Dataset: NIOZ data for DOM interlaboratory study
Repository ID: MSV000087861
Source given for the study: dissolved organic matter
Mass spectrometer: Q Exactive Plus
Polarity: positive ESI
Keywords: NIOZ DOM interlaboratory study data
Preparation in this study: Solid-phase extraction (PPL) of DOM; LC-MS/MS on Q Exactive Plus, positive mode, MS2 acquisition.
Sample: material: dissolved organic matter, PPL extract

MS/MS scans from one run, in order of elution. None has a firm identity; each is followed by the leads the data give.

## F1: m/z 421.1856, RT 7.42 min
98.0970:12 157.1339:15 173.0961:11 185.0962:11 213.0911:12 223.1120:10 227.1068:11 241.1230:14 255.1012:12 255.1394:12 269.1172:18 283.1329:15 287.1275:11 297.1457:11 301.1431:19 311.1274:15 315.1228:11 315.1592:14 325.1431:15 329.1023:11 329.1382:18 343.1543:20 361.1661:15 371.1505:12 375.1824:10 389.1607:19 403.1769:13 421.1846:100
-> C22H29O8+; most likely C22H28O8 as [M+H]+. No structure assigned. (p = 0.85).
Fragment ions: 421.1846 C22H29O8+ (precursor) | 403.1769 C22H27O7+ (H2O lost) | 389.1607 C21H25O7+ (CH4O lost) | 375.1824 C21H27O6+ (CH2O2 lost) | 371.1505 C21H23O6+ (CH6O2 lost) | 361.1661 C20H25O6+ (C2H4O2 lost) | 343.1543 C20H23O5+ (C2H6O3 lost) | 315.1592 C19H23O4+ (C3H6O4 lost) | 315.1228 C18H19O5+ (C4H10O3 lost) | 283.1329 C18H19O3+ (C4H10O5 lost) | 269.1172 C17H17O3+ (C5H12O5 lost) | 255.1394 C17H19O2+ (C5H10O6 lost) | 241.1230 C16H17O2+ (C6H12O6 lost) | 227.1068 C15H15O2+ (C7H14O6 lost) | 223.1120 C16H15O+ (C6H14O7 lost) | 213.0911 C14H13O2+ | 185.0962 C13H13O+ | 173.0961 C12H13O+

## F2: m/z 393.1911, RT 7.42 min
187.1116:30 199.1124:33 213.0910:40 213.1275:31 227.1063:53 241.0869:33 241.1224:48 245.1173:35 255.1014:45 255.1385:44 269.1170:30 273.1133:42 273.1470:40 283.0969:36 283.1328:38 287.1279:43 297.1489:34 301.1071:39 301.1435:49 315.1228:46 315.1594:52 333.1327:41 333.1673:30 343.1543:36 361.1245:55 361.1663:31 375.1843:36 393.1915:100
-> C21H29O7+; most likely C21H28O7 as [M+H]+. No structure assigned. (p = 0.75).
Fragment ions: 393.1915 C21H29O7+ (precursor) | 361.1663 C20H25O6+ (CH4O lost) | 343.1543 C20H23O5+ (CH6O2 lost) | 315.1594 C19H23O4+ (C2H6O3 lost) | 315.1228 C18H19O5+ (C3H10O2 lost) | 301.1435 C18H21O4+ (C3H8O3 lost) | 297.1489 C19H21O3+ (C2H8O4 lost) | 287.1279 C17H19O4+ (C4H10O3 lost) | 283.1328 C18H19O3+ (C3H10O4 lost) | 273.1133 C16H17O4+ (C5H12O3 lost) | 255.1385 C17H19O2+ (C4H10O5 lost) | 245.1173 C15H17O3+ (C6H12O4 lost) | 241.1224 C16H17O2+ (C5H12O5 lost) | 213.1275 C15H17O+ (C6H12O6 lost) | 213.0910 C14H13O2+ (C7H16O5 lost) | 199.1124 C14H15O+ (C7H14O6 lost) | 187.1116 C13H15O+

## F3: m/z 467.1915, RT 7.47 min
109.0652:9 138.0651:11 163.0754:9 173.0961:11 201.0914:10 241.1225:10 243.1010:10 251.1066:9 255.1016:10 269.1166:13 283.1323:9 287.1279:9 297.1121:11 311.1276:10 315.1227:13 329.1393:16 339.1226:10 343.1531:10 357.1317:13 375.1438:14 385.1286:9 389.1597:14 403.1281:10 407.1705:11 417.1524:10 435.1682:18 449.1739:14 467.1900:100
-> Composition C23H31O10+; not identified further. (p = 0.91).
Fragment ions: 467.1900 C23H31O10+ (precursor) | 407.1705 C21H27O8+ (C2H4O2 lost) | 389.1597 C21H25O7+ (C2H6O3 lost) | 385.1286 C21H21O7+ (C2H10O3 lost) | 375.1438 C20H23O7+ (C3H8O3 lost) | 329.1393 C19H21O5+ (C4H10O5 lost) | 315.1227 C18H19O5+ (C5H12O5 lost) | 287.1279 C17H19O4+ (C6H12O6 lost) | 255.1016 C16H15O3+ | 251.1066 C17H15O2+ | 241.1225 C16H17O2+ | 201.0914 C13H13O2+ | 173.0961 C12H13O+ | 163.0754 C10H11O2+ | 109.0652 C7H9O+

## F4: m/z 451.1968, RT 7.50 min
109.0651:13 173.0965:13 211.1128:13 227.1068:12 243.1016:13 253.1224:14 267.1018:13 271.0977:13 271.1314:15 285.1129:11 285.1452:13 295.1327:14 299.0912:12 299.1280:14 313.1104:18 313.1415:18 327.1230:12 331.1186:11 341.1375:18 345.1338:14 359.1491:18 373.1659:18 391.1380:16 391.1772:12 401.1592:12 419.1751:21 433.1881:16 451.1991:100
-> Composition C23H31O9+; not identified further. (p = 0.94).
Fragment ions: 451.1991 C23H31O9+ (precursor) | 433.1881 C23H29O8+ (H2O lost) | 391.1772 C21H27O7+ (C2H4O2 lost) | 373.1659 C21H25O6+ (C2H6O3 lost) | 359.1491 C20H23O6+ (C3H8O3 lost) | 345.1338 C19H21O6+ (C4H10O3 lost) | 331.1186 C18H19O6+ (C5H12O3 lost) | 299.1280 C18H19O4+ (C5H12O5 lost) | 285.1129 C17H17O4+ (C6H14O5 lost) | 271.0977 C16H15O4+ (C7H16O5 lost) | 253.1224 C17H17O2+ (C6H14O7 lost) | 243.1016 C15H15O3+ | 227.1068 C15H15O2+ | 211.1128 C15H15O+ | 173.0965 C12H13O+ | 109.0651 C7H9O+

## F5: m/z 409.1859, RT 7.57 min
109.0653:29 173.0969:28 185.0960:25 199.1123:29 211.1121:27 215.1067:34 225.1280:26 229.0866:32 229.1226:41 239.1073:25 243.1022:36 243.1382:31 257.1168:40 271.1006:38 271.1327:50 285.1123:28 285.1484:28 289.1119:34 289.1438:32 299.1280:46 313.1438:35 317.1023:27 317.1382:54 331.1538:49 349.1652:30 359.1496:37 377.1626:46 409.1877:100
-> C21H29O8+; most likely C21H28O8 as [M+H]+. No structure assigned. (p = 0.95).
Fragment ions: 409.1877 C21H29O8+ (precursor) | 359.1496 C20H23O6+ (CH6O2 lost) | 349.1652 C19H25O6+ (C2H4O2 lost) | 313.1438 C19H21O4+ (C2H8O4 lost) | 299.1280 C18H19O4+ (C3H10O4 lost) | 289.1438 C17H21O4+ (C4H8O4 lost) | 285.1484 C18H21O3+ (C3H8O5 lost) | 243.1382 C16H19O2+ (C5H10O6 lost) | 243.1022 C15H15O3+ (C6H14O5 lost) | 229.1226 C15H17O2+ (C6H12O6 lost) | 229.0866 C14H13O3+ (C7H16O5 lost) | 225.1280 C16H17O+ (C5H12O7 lost) | 215.1067 C14H15O2+ (C7H14O6 lost) | 211.1121 C15H15O+ (C6H14O7 lost) | 199.1123 C14H15O+ | 185.0960 C13H13O+ | 173.0969 C12H13O+ | 109.0653 C7H9O+

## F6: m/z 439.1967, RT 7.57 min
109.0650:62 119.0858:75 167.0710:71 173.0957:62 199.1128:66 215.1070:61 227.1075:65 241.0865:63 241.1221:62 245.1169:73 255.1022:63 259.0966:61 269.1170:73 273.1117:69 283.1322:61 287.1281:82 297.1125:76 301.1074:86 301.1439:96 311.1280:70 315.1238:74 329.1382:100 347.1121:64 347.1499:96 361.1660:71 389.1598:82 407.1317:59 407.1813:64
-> C22H31O9+; most likely C22H30O9 as [M+H]+. No structure assigned. (p = 0.73).
Fragment ions: 389.1598 C21H25O7+ (CH6O2 lost) | 361.1660 C20H25O6+ (C2H6O3 lost) | 347.1499 C19H23O6+ (C3H8O3 lost) | 311.1280 C19H19O4+ (C3H12O5 lost) | 301.1439 C18H21O4+ (C4H10O5 lost) | 287.1281 C17H19O4+ (C5H12O5 lost) | 259.0966 C15H15O4+ (C7H16O5 lost) | 241.1221 C16H17O2+ (C6H14O7 lost) | 241.0865 C15H13O3+ (C7H18O6 lost) | 227.1075 C15H15O2+ | 215.1070 C14H15O2+ | 199.1128 C14H15O+ | 173.0957 C12H13O+ | 167.0710 C9H11O3+ | 119.0858 C9H11+ | 109.0650 C7H9O+

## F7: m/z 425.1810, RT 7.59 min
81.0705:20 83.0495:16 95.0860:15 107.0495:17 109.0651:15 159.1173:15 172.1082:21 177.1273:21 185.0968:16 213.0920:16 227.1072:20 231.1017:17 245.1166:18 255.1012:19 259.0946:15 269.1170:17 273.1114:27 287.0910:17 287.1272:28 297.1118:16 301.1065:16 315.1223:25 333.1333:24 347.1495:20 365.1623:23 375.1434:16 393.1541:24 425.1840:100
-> Composition C21H29O9+; not identified further. (p = 0.99).
Fragment ions: 425.1840 C21H29O9+ (precursor) | 347.1495 C19H23O6+ (C2H6O3 lost) | 333.1333 C18H21O6+ (C3H8O3 lost) | 231.1017 C14H15O3+ (C7H14O6 lost) | 227.1072 C15H15O2+ (C6H14O7 lost) | 213.0920 C14H13O2+ | 185.0968 C13H13O+ | 177.1273 C12H17O+ | 159.1173 C12H15+ | 109.0651 C7H9O+ | 107.0495 C7H7O+ | 95.0860 C7H11+ | 83.0495 C5H7O+ | 81.0705 C6H9+

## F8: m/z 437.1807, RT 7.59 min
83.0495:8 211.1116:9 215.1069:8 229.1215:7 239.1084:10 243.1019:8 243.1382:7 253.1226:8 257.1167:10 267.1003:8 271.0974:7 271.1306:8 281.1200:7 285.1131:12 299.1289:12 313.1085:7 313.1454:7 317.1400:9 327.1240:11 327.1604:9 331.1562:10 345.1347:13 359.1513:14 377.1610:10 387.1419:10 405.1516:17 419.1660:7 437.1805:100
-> Composition C22H29O9+; not identified further. (p = 0.99).
Fragment ions: 437.1805 C22H29O9+ (precursor) | 377.1610 C20H25O7+ (C2H4O2 lost) | 345.1347 C19H21O6+ (C3H8O3 lost) | 327.1604 C20H23O4+ (C2H6O5 lost) | 327.1240 C19H19O5+ (C3H10O4 lost) | 317.1400 C18H21O5+ (C4H8O4 lost) | 313.1454 C19H21O4+ (C3H8O5 lost) | 299.1289 C18H19O4+ (C4H10O5 lost) | 285.1131 C17H17O4+ (C5H12O5 lost) | 271.0974 C16H15O4+ (C6H14O5 lost) | 253.1226 C17H17O2+ (C5H12O7 lost) | 243.1382 C16H19O2+ (C6H10O7 lost) | 243.1019 C15H15O3+ (C7H14O6 lost) | 215.1069 C14H15O2+ | 211.1116 C15H15O+ | 83.0495 C5H7O+

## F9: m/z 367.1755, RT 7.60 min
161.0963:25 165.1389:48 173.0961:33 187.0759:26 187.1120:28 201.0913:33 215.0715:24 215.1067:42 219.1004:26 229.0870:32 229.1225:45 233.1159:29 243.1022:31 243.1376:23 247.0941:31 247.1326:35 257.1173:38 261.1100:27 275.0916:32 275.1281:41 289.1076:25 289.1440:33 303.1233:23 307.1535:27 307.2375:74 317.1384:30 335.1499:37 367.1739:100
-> C19H27O7+; most likely C19H26O7 as [M+H]+. No structure assigned. (p = 0.91).
Fragment ions: 367.1739 C19H27O7+ (precursor) | 335.1499 C18H23O6+ (CH4O lost) | 317.1384 C18H21O5+ (CH6O2 lost) | 303.1233 C17H19O5+ (C2H8O2 lost) | 289.1440 C17H21O4+ (C2H6O3 lost) | 289.1076 C16H17O5+ (C3H10O2 lost) | 275.1281 C16H19O4+ (C3H8O3 lost) | 257.1173 C16H17O3+ (C3H10O4 lost) | 247.1326 C15H19O3+ (C4H8O4 lost) | 229.1225 C15H17O2+ (C4H10O5 lost) | 215.1067 C14H15O2+ (C5H12O5 lost) | 201.0913 C13H13O2+ (C6H14O5 lost) | 187.1120 C13H15O+ (C6H12O6 lost) | 187.0759 C12H11O2+ (C7H16O5 lost) | 173.0961 C12H13O+ (C7H14O6 lost) | 161.0963 C11H13O+

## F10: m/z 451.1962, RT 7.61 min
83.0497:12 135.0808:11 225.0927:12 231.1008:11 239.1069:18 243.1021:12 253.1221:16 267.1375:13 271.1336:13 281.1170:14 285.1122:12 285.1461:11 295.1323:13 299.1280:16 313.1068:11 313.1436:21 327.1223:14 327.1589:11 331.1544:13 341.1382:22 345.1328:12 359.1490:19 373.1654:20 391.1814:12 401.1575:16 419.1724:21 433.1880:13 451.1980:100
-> Composition C23H31O9+; not identified further. (p = 0.94).
Fragment ions: 451.1980 C23H31O9+ (precursor) | 433.1880 C23H29O8+ (H2O lost) | 419.1724 C22H27O8+ (CH4O lost) | 373.1654 C21H25O6+ (C2H6O3 lost) | 359.1490 C20H23O6+ (C3H8O3 lost) | 331.1544 C19H23O5+ (C4H8O4 lost) | 313.1436 C19H21O4+ (C4H10O5 lost) | 299.1280 C18H19O4+ (C5H12O5 lost) | 285.1122 C17H17O4+ (C6H14O5 lost) | 271.1336 C17H19O3+ (C6H12O6 lost) | 253.1221 C17H17O2+ (C6H14O7 lost) | 243.1021 C15H15O3+ | 239.1069 C16H15O2+ | 225.0927 C15H13O2+ | 135.0808 C9H11O+ | 83.0497 C5H7O+

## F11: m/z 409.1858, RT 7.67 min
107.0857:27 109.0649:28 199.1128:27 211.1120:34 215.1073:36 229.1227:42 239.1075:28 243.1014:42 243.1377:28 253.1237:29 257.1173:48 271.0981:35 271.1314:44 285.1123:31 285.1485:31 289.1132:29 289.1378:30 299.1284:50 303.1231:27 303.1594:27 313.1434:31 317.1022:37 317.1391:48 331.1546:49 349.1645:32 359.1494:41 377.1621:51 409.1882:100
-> C21H29O8+; most likely C21H28O8 as [M+H]+. No structure assigned. (p = 0.95).
Fragment ions: 409.1882 C21H29O8+ (precursor) | 359.1494 C20H23O6+ (CH6O2 lost) | 349.1645 C19H25O6+ (C2H4O2 lost) | 331.1546 C19H23O5+ (C2H6O3 lost) | 317.1391 C18H21O5+ (C3H8O3 lost) | 313.1434 C19H21O4+ (C2H8O4 lost) | 303.1594 C18H23O4+ (C3H6O4 lost) | 303.1231 C17H19O5+ (C4H10O3 lost) | 299.1284 C18H19O4+ (C3H10O4 lost) | 285.1485 C18H21O3+ (C3H8O5 lost) | 257.1173 C16H17O3+ (C5H12O5 lost) | 243.1377 C16H19O2+ (C5H10O6 lost) | 243.1014 C15H15O3+ (C6H14O5 lost) | 229.1227 C15H17O2+ (C6H12O6 lost) | 215.1073 C14H15O2+ (C7H14O6 lost) | 211.1120 C15H15O+ (C6H14O7 lost) | 199.1128 C14H15O+ | 109.0649 C7H9O+ | 107.0857 C8H11+

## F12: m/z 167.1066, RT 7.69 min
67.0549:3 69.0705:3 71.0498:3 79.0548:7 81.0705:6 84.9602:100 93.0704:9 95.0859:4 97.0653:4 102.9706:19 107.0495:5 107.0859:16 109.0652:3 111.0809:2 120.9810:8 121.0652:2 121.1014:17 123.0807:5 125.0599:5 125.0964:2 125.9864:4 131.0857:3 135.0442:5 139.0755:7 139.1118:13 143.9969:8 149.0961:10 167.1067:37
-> Composition C10H15O2+; not identified further. Much of the strong signal is not assigned to this ion.

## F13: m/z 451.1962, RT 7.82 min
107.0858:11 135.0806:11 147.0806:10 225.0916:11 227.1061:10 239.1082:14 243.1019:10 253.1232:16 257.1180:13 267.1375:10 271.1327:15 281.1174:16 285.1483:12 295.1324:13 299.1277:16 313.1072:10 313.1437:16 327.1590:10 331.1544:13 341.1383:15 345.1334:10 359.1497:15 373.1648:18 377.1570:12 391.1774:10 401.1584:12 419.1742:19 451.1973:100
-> Composition C23H31O9+; not identified further. (p = 0.94).
Fragment ions: 451.1973 C23H31O9+ (precursor) | 391.1774 C21H27O7+ (C2H4O2 lost) | 373.1648 C21H25O6+ (C2H6O3 lost) | 359.1497 C20H23O6+ (C3H8O3 lost) | 345.1334 C19H21O6+ (C4H10O3 lost) | 341.1383 C20H21O5+ (C3H10O4 lost) | 331.1544 C19H23O5+ (C4H8O4 lost) | 327.1590 C20H23O4+ (C3H8O5 lost) | 313.1437 C19H21O4+ (C4H10O5 lost) | 299.1277 C18H19O4+ (C5H12O5 lost) | 271.1327 C17H19O3+ (C6H12O6 lost) | 257.1180 C16H17O3+ (C7H14O6 lost) | 253.1232 C17H17O2+ (C6H14O7 lost) | 243.1019 C15H15O3+ | 239.1082 C16H15O2+ | 225.0916 C15H13O2+ | 147.0806 C10H11O+ | 135.0806 C9H11O+ | 107.0858 C8H11+

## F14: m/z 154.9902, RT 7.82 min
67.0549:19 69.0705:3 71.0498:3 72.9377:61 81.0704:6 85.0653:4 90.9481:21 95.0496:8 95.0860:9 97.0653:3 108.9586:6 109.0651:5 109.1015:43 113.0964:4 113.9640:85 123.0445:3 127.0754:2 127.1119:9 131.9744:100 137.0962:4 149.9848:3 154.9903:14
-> Reads as iron adduct ion (FeC4H7N2O+). (p = 0.95)

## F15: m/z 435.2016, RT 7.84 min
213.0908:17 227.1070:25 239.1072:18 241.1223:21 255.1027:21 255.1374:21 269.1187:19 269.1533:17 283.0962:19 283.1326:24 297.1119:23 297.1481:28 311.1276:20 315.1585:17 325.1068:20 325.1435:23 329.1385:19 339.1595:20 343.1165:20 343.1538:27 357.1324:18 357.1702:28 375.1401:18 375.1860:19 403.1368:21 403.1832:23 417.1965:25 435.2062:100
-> C23H31O8+; most likely C23H30O8 as [M+H]+. No structure assigned. (p = 0.79).
Fragment ions: 435.2062 C23H31O8+ (precursor) | 357.1702 C21H25O5+ (C2H6O3 lost) | 339.1595 C21H23O4+ (C2H8O4 lost) | 329.1385 C19H21O5+ (C4H10O3 lost) | 325.1435 C20H21O4+ (C3H10O4 lost) | 269.1187 C17H17O3+ (C6H14O5 lost) | 255.1027 C16H15O3+ (C7H16O5 lost) | 241.1223 C16H17O2+ (C7H14O6 lost) | 239.1072 C16H15O2+ (C7H16O6 lost) | 227.1070 C15H15O2+ | 213.0908 C14H13O2+

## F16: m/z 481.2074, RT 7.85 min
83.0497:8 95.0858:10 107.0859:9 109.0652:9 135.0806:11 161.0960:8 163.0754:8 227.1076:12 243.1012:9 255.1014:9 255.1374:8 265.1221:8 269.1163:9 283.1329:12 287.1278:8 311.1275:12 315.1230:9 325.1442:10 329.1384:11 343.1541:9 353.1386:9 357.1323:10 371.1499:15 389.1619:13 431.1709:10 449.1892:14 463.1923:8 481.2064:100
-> Tentative composition C24H33O10+. This ion alone may not settle the call. (p = 0.88).
Fragment ions: 481.2064 C24H33O10+ (precursor) | 431.1709 C23H27O8+ (CH6O2 lost) | 371.1499 C21H23O6+ (C3H10O4 lost) | 353.1386 C21H21O5+ (C3H12O5 lost) | 343.1541 C20H23O5+ (C4H10O5 lost) | 329.1384 C19H21O5+ (C5H12O5 lost) | 315.1230 C18H19O5+ (C6H14O5 lost) | 287.1278 C17H19O4+ (C7H14O6 lost) | 283.1329 C18H19O3+ (C6H14O7 lost) | 255.1014 C16H15O3+ | 227.1076 C15H15O2+ | 163.0754 C10H11O2+ | 161.0960 C11H13O+ | 135.0806 C9H11O+ | 109.0652 C7H9O+ | 107.0859 C8H11+ | 95.0858 C7H11+ | 83.0497 C5H7O+

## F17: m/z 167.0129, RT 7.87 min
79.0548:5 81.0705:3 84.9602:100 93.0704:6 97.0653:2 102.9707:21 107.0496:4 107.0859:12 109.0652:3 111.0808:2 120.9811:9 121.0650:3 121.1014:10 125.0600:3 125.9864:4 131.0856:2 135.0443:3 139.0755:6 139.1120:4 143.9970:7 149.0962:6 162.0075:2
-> Reads as inorganic or metal-containing ion. This scan alone may not settle the call. (p = 0.78)

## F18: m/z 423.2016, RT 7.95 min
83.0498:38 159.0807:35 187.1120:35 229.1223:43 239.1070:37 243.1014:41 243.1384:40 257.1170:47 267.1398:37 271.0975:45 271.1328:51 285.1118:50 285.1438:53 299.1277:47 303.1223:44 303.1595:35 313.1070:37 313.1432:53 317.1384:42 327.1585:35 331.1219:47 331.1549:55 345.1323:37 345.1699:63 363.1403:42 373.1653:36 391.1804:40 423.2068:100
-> C22H31O8+; most likely C22H30O8 as [M+H]+. No structure assigned. (p = 0.87).
Fragment ions: 423.2068 C22H31O8+ (precursor) | 373.1653 C21H25O6+ (CH6O2 lost) | 345.1699 C20H25O5+ (C2H6O3 lost) | 331.1549 C19H23O5+ (C3H8O3 lost) | 317.1384 C18H21O5+ (C4H10O3 lost) | 303.1595 C18H23O4+ (C4H8O4 lost) | 271.1328 C17H19O3+ (C5H12O5 lost) | 257.1170 C16H17O3+ (C6H14O5 lost) | 243.1384 C16H19O2+ (C6H12O6 lost) | 243.1014 C15H15O3+ (C7H16O5 lost) | 229.1223 C15H17O2+ (C7H14O6 lost) | 187.1120 C13H15O+ | 159.0807 C11H11O+ | 83.0498 C5H7O+

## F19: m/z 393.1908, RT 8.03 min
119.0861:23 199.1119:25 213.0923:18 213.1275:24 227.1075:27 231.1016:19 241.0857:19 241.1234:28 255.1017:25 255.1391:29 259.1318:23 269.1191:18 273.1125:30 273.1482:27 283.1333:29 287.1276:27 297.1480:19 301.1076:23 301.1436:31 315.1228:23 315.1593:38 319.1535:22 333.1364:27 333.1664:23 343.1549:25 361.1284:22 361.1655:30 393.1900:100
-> C21H29O7+; most likely C21H28O7 as [M+H]+. No structure assigned. (p = 0.87).
Fragment ions: 393.1900 C21H29O7+ (precursor) | 361.1655 C20H25O6+ (CH4O lost) | 343.1549 C20H23O5+ (CH6O2 lost) | 315.1593 C19H23O4+ (C2H6O3 lost) | 315.1228 C18H19O5+ (C3H10O2 lost) | 301.1436 C18H21O4+ (C3H8O3 lost) | 283.1333 C18H19O3+ (C3H10O4 lost) | 273.1125 C16H17O4+ (C5H12O3 lost) | 255.1391 C17H19O2+ (C4H10O5 lost) | 241.1234 C16H17O2+ (C5H12O5 lost) | 231.1016 C14H15O3+ (C7H14O4 lost) | 227.1075 C15H15O2+ (C6H14O5 lost) | 213.1275 C15H17O+ (C6H12O6 lost) | 213.0923 C14H13O2+ (C7H16O5 lost) | 199.1119 C14H15O+ (C7H14O6 lost) | 119.0861 C9H11+
